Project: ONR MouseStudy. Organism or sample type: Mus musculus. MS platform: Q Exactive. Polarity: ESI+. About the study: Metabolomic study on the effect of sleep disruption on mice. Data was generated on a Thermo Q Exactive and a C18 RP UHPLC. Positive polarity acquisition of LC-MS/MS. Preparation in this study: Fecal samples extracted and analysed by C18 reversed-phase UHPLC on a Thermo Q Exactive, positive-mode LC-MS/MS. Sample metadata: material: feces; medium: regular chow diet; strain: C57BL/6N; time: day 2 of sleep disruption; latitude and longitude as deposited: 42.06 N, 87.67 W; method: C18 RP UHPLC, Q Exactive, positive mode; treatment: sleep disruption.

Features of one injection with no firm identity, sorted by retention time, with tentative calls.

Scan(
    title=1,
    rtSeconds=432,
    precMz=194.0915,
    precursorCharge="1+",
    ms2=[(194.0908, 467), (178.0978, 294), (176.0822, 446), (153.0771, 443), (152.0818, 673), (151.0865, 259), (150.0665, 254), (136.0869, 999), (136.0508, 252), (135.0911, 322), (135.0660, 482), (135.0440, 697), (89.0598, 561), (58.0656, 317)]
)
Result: Ion C9H12N3O2+, likely [M+H]+ of C9H11N3O2; structure open. Estimated probability 0.80.
Peak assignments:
  58.0656 C3H8N+
  135.0440 C8H7O2+
  135.0911 C8H11N2+
  136.0508 C6H6N3O+
  136.0869 C7H10N3+
  150.0665 C7H8N3O+
  151.0865 C8H11N2O+
  152.0818 C7H10N3O+
  176.0822 C9H10N3O+
  194.0908 precursor

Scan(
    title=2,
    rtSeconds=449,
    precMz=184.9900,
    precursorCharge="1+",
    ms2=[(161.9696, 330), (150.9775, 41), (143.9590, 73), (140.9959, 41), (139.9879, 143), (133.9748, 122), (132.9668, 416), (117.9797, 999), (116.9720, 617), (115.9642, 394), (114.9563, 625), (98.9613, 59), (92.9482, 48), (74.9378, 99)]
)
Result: Likely inorganic or metal-containing ion. Estimated probability 0.80.

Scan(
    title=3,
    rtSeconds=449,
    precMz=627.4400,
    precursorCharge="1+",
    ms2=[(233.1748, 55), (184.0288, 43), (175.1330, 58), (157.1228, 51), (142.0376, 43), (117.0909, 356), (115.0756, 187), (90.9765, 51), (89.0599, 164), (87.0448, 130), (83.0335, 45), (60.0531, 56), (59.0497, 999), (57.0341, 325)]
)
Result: By mass alone: 157.1228 C9H17O2+, 89.0599 C4H9O2+, 87.0448 C4H7O2+, 59.0497 C3H7O+, 57.0341 C3H5O+. Commonly read as 89.0599 (polyethylene glycol unit), though other structures fit.

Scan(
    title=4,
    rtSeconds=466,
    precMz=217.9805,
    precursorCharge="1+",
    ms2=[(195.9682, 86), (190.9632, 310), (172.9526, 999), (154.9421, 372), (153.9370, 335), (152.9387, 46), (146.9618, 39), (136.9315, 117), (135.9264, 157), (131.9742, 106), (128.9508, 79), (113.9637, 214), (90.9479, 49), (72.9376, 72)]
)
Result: Likely inorganic or metal-containing ion. Estimated probability 0.80.

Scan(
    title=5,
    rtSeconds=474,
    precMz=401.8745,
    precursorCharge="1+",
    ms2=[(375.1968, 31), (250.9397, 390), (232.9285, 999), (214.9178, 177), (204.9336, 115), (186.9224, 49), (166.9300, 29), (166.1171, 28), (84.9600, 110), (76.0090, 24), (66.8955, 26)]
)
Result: Likely inorganic or metal-containing ion. Estimated probability 0.80.

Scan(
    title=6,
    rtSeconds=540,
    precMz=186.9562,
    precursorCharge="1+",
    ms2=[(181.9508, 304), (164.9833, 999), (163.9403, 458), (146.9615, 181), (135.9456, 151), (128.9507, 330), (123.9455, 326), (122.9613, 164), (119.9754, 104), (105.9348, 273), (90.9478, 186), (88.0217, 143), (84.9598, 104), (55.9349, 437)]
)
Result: Likely inorganic or metal-containing ion. Estimated probability 0.80.
